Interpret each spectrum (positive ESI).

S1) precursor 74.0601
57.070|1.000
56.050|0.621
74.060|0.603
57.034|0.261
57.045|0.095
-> Composition C3H8NO+; not identified further. A better scan would help confirm this. The spectrum may be mixed. Retention 17.1 min. CE 53.

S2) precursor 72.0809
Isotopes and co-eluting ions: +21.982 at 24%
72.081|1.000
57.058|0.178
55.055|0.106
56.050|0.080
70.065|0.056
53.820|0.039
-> Composition C4H10N+; not identified further. Retention 17.1 min. CE 53.
Fragment ions: m/z 72.081 precursor; m/z 56.050 C3H6N+ loss of CH4; m/z 55.055 C4H7+ loss of NH3

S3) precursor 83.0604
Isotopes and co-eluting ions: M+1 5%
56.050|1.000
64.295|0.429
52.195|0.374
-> Ion C4H7N2+, likely [M+H]+ of C4H6N2; structure open. A better scan would help confirm this. Retention 17.1 min. CE 53.
Fragment ions: m/z 56.050 C3H6N+ loss of HCN
Candidates for C4H6N2 [M+H]+, with the chance of each: Fomepizole, Cc1cn[nH]c1 (0.47); 4-methylimidazole, Cc1cnc[nH]1 (0.05); N-methylpyrazole, Cn1cccn1 (0.03); none of these (0.45)

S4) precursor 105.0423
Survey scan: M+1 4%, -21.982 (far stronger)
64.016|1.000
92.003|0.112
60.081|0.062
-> Best ion formula, uncertain: C4H6N2Na+. Retention 17.1 min. CE 53.
Fragment ions: m/z 64.016 C2H3NNa+ loss of C2H3N

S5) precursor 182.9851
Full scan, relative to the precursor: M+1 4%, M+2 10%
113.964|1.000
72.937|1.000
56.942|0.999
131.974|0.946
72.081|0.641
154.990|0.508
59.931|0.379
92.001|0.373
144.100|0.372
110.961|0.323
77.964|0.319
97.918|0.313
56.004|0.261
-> Reads as inorganic or metal-containing ion. Retention 17.1 min. CE 53.

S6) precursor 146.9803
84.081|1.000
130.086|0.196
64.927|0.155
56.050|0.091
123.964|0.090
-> Reads as inorganic or metal-containing ion. A better scan would help confirm this. The spectrum may be mixed. Retention 17.1 min. CE 53.

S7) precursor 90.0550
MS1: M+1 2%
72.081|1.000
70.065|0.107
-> Best ion formula, uncertain: C3H8NO2+. Some main peaks are unassigned, so the spectrum may be mixed. Retention 17.2 min. CE 53.

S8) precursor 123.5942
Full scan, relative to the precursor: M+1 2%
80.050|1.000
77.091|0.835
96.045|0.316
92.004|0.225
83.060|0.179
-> Formula: undetermined. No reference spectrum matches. Retention 17.2 min. CE 53.

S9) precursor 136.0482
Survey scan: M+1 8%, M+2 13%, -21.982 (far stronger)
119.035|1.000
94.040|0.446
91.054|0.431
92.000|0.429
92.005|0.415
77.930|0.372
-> Composition C4H7N3NaO+; not identified further. Another ion of the same compound would help confirm this. Retention 17.2 min. CE 53.

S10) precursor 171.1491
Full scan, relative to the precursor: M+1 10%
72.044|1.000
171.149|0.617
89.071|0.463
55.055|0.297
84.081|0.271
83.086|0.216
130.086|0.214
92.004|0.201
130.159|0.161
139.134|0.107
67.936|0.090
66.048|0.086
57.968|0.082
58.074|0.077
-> [M+H]+ of C9H18N2O; best candidate, uncertain: 3-Cyclohexyl-1,1-dimethylurea, CN(C)C(=O)NC1CCCCC1. Retention 17.2 min. CE 53.
Fragment ions: m/z 171.149 precursor; m/z 89.071 C3H9N2O+ loss of C6H10; m/z 84.081 C5H10N+ loss of C4H9NO; m/z 83.086 C6H11+ loss of C3H8N2O; m/z 72.044 C3H6NO+ loss of C6H13N; m/z 55.055 C4H7+
Candidates for C9H18N2O [M+H]+, with the chance of each: 3-Cyclohexyl-1,1-dimethylurea, CN(C)C(=O)NC1CCCCC1 (0.59); N,N,4,4,6-pentamethyl-5,6-dihydro-1,3-oxazin-2-amine, CC1CC(C)(C)N=C(N(C)C)O1 (0.10); none of these (0.31)

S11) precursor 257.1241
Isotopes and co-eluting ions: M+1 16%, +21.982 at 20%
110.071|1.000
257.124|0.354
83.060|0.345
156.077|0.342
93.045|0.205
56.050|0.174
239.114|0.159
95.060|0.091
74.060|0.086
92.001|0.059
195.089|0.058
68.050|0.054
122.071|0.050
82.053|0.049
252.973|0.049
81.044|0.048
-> Tentatively Thr-His, CC(O)C(N)C(=O)NC(Cc1cnc[nH]1)C(=O)O or a related isomer (C10H16N4O4, [M+H]+). Likely class: Carboxylic acids and derivatives. Retention 17.2 min. CE 53.
Fragment ions: m/z 257.124 precursor; m/z 239.114 C10H15N4O3+ loss of H2O; m/z 156.077 C6H10N3O2+; m/z 122.071 C6H8N3+; m/z 110.071 C5H8N3+; m/z 95.060 C5H7N2+; m/z 93.045 C5H5N2+; m/z 83.060 C4H7N2+; m/z 81.044 C4H5N2+; m/z 74.060 C3H8NO+; m/z 68.050 C4H6N+; m/z 56.050 C3H6N+
Candidates for C10H16N4O4 [M+H]+, with the chance of each: Thr-His, CC(O)C(N)C(=O)NC(Cc1cnc[nH]1)C(=O)O (0.70); none of these (0.30)

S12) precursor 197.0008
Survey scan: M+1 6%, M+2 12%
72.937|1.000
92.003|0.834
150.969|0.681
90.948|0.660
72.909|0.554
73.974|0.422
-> Reads as inorganic or metal-containing ion. Retention 17.2 min. CE 53.

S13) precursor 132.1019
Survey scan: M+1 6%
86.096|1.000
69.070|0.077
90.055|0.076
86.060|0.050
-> Tentatively Leucine, CC(C)CC(N)C(=O)O or a related isomer (C6H13NO2, [M+H]+). Likely class: Carboxylic acids and derivatives. Retention 17.2 min. CE 53.
Fragment ions: m/z 90.055 C3H8NO2+ loss of C3H6; m/z 86.096 C5H12N+ loss of CH2O2; m/z 86.060 C4H8NO+ loss of C2H6O; m/z 69.070 C5H9+ loss of CH5NO2
Candidates for C6H13NO2 [M+H]+, with the chance of each: Leucine, CC(C)CC(N)C(=O)O (0.55); Isoleucine, CCC(C)C(N)C(=O)O (0.06); none of these (0.39)

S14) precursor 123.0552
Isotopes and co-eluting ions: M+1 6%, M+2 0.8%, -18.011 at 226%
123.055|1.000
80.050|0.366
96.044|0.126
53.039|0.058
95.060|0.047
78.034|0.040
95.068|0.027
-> [M+H]+ of C6H6N2O; best candidate, uncertain: Nicotinamide, NC(=O)c1cccnc1. Retention 17.2 min. CE 53.
Fragment ions: m/z 123.055 precursor; m/z 96.044 C5H6NO+ loss of HCN; m/z 95.060 C5H7N2+ loss of CO; m/z 80.050 C5H6N+ loss of HNCO; m/z 78.034 C5H4N+ loss of CH3NO; m/z 53.039 C4H5+ loss of C2H2N2O
Candidates for C6H6N2O [M+H]+, with the chance of each: Nicotinamide, NC(=O)c1cccnc1 (0.63); none of these (0.37)

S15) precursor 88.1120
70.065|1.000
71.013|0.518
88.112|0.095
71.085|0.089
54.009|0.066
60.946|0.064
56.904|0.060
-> Composition C5H14N+; not identified further. The spectrum may be mixed. Retention 17.2 min. CE 53.

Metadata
Organism: Mus musculus
Instrument: Thermo Q Exactive Orbitrap
This injection: time: 4 h after injection; material: duodenum intestinal content; dose: 3 µg per mouse; treatment: intracerebroventricular leptin; chromatography: HILIC; Merck SeQuant ZIC-HILIC (150 x 2.1 mm, 5 µm); treatment group: Leptin
Title: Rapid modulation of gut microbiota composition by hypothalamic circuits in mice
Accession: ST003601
